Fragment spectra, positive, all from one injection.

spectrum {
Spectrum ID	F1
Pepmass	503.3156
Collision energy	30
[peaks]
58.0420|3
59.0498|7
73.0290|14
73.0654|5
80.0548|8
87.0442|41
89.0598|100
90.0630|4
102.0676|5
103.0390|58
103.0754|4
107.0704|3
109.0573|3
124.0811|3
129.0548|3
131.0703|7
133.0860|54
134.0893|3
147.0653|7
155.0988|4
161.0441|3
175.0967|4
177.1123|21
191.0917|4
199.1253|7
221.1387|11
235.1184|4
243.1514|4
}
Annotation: By mass alone: 147.0653 C6H11O4+, 131.0703 C6H11O3+, 103.0390 C4H7O3+, 89.0598 C4H9O2+, 87.0442 C4H7O2+, 73.0290 C3H5O2+, 59.0498 C3H7O+. The spectrum may be mixed. Eluted at 8.7 min.

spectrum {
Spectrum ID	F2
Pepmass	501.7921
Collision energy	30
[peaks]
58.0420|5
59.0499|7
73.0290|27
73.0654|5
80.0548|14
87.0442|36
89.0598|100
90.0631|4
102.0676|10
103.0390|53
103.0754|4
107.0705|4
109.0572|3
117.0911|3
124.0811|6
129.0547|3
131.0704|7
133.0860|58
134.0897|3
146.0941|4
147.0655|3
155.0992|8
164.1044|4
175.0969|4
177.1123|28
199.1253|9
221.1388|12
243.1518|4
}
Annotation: By mass alone: 131.0704 C6H11O3+, 103.0390 C4H7O3+, 89.0598 C4H9O2+, 87.0442 C4H7O2+, 73.0290 C3H5O2+, 59.0499 C3H7O+. The spectrum may be mixed. Eluted at 8.7 min.

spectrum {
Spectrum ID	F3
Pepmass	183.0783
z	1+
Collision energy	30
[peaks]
98.9842|100 "H4O4P+ loss of C6H12"
105.0336|8
113.9638|5
116.9947|4
127.0155|40 "C2H8O4P+ loss of C4H8"
131.9746|3
155.0469|12 "C4H12O4P+ loss of C2H4"
183.0793|3 "C6H16O4P+ precursor"
}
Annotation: [M+H]+ of C6H15O4P: Triethyl phosphate, CCOP(=O)(OCC)OCC. Likely class: Organic phosphoric acids and derivatives. This scan alone may not settle the call. Eluted at 8.7 min.
Ranked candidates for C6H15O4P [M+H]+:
0.91 Triethyl phosphate, CCOP(=O)(OCC)OCC
0.09 none of these

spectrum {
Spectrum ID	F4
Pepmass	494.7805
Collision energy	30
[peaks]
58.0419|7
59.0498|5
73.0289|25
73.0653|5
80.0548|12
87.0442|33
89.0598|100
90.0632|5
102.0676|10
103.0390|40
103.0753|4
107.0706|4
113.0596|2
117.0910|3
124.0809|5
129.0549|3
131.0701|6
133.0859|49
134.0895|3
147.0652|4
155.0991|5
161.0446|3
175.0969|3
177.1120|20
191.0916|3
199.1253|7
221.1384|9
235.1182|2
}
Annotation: By mass alone: 131.0701 C6H11O3+, 103.0390 C4H7O3+, 89.0598 C4H9O2+, 87.0442 C4H7O2+, 73.0653 C4H9O+, 73.0289 C3H5O2+. The spectrum may be mixed. Eluted at 8.7 min.

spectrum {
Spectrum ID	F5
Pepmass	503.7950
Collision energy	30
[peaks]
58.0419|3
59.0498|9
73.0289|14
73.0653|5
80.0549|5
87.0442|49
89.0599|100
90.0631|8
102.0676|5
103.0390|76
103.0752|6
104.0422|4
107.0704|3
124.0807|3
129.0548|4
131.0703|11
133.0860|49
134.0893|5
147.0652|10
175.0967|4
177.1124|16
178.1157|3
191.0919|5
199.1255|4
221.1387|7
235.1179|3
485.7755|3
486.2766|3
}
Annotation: By mass alone: 131.0703 C6H11O3+, 103.0752 C5H11O2+, 103.0390 C4H7O3+, 89.0599 C4H9O2+, 87.0442 C4H7O2+, 73.0653 C4H9O+, 73.0289 C3H5O2+, 59.0498 C3H7O+. The spectrum may be mixed. Eluted at 8.7 min.

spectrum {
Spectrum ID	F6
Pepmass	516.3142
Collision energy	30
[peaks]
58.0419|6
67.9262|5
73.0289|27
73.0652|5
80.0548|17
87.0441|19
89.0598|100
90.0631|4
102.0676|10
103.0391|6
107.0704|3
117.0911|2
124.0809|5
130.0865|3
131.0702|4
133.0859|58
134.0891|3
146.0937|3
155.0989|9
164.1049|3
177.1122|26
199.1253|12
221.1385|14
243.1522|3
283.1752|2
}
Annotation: Reads as multiply charged ion. This ion alone may not settle the call. Eluted at 8.7 min.

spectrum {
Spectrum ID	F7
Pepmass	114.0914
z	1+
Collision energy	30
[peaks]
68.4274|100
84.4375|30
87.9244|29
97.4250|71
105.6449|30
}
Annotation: Ion formula probably C6H12NO+. This scan alone may not settle the call. Some main peaks are unassigned, so the spectrum may be mixed. Eluted at 8.7 min.

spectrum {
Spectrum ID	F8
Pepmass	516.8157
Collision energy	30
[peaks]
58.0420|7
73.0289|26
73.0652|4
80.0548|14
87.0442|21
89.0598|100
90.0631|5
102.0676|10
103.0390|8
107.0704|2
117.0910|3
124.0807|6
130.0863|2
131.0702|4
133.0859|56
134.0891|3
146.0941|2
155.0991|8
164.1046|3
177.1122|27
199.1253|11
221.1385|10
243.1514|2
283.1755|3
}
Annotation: By mass alone: 103.0390 C4H7O3+, 89.0598 C4H9O2+, 87.0442 C4H7O2+, 73.0289 C3H5O2+. The spectrum may be mixed. Eluted at 8.7 min.

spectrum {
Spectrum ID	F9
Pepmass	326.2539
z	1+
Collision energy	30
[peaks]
57.0342|8 "C3H5O+"
59.0498|100 "C3H7O+"
67.9126|20
83.0861|3
84.0811|4
87.0445|3
89.0598|6 "C4H9O2+"
98.9842|98
99.0806|3
117.0911|38 "C6H13O2+"
147.0802|3
174.9922|22
175.1330|13 "C9H19O3+ loss of C6H17NO3"
193.1444|3
235.9268|3
241.8498|3
250.8080|3
251.0004|11
253.0867|3
273.9186|2
291.1967|4
308.1884|3
309.2278|44 "C15H33O6+ loss of NH3"
}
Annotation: Tentatively PPG (5), CC(O)COC(C)COC(C)COC(C)COC(C)CO or a related isomer (C15H32O6, [M+NH4]+). Likely class: Organooxygen compounds. Eluted at 8.7 min.
Ranked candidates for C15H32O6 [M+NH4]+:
0.39 PPG (5), CC(O)COC(C)COC(C)COC(C)COC(C)CO
0.22 OCCCOCCCOCCCOCCCOCCCO
0.39 none of these

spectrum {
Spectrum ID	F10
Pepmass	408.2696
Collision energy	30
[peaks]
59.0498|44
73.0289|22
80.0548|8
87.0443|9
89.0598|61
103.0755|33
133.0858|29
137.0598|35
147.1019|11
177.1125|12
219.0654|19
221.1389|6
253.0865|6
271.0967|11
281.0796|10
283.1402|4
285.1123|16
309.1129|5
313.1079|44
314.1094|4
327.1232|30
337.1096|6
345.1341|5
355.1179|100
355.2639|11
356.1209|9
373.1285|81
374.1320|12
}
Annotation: By mass alone: 147.1019 C7H15O3+, 103.0755 C5H11O2+, 89.0598 C4H9O2+, 87.0443 C4H7O2+, 73.0289 C3H5O2+, 59.0498 C3H7O+. The spectrum may be mixed. Eluted at 8.7 min.

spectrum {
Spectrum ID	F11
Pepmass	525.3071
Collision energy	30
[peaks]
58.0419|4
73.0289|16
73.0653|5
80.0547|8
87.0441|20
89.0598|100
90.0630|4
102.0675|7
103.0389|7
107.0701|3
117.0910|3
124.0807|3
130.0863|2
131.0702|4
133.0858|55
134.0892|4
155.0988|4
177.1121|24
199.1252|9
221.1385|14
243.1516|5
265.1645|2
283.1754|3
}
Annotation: By mass alone: 103.0389 C4H7O3+, 89.0598 C4H9O2+, 87.0441 C4H7O2+, 73.0653 C4H9O+, 73.0289 C3H5O2+. The spectrum may be mixed. Eluted at 8.7 min.

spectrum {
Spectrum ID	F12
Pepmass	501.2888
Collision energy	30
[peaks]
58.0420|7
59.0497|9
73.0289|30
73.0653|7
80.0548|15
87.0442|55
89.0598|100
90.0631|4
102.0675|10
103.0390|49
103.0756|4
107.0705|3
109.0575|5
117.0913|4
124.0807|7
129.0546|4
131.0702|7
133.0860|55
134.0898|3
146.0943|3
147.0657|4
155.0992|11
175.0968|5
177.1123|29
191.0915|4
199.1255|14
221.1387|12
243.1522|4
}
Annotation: By mass alone: 131.0702 C6H11O3+, 103.0390 C4H7O3+, 89.0598 C4H9O2+, 87.0442 C4H7O2+, 73.0653 C4H9O+, 73.0289 C3H5O2+, 59.0497 C3H7O+. Eluted at 8.7 min.

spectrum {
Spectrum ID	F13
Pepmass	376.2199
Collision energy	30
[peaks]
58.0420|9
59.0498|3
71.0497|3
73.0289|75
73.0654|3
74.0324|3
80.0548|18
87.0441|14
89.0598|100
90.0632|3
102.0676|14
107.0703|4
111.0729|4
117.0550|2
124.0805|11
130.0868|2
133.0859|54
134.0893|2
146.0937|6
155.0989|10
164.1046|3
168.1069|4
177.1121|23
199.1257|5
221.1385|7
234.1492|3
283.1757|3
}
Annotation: By mass alone: 89.0598 C4H9O2+, 87.0441 C4H7O2+, 73.0289 C3H5O2+. Eluted at 8.7 min.

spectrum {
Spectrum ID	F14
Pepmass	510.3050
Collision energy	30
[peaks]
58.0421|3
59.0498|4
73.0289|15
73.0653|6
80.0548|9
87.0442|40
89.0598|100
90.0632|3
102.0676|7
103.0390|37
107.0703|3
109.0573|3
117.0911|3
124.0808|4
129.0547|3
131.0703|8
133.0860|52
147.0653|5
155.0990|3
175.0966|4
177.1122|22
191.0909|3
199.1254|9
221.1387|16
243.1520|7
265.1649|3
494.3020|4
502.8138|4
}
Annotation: Candidate ion formulas, none certain: C27H44NO8+ (80% of fragment height). By mass alone: 147.0653 C6H11O4+, 131.0703 C6H11O3+, 103.0390 C4H7O3+, 89.0598 C4H9O2+, 87.0442 C4H7O2+, 73.0653 C4H9O+, 73.0289 C3H5O2+. The spectrum may be mixed. Eluted at 8.7 min.

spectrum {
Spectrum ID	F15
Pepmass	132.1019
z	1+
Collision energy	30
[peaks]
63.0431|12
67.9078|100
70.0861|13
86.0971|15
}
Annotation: C6H14NO2+; most likely C6H13NO2 as [M+H]+. No structure assigned. Some main peaks are unassigned, so the spectrum may be mixed. Eluted at 8.7 min.

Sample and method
MS platform: Thermo Scientific Q Exactive Plus
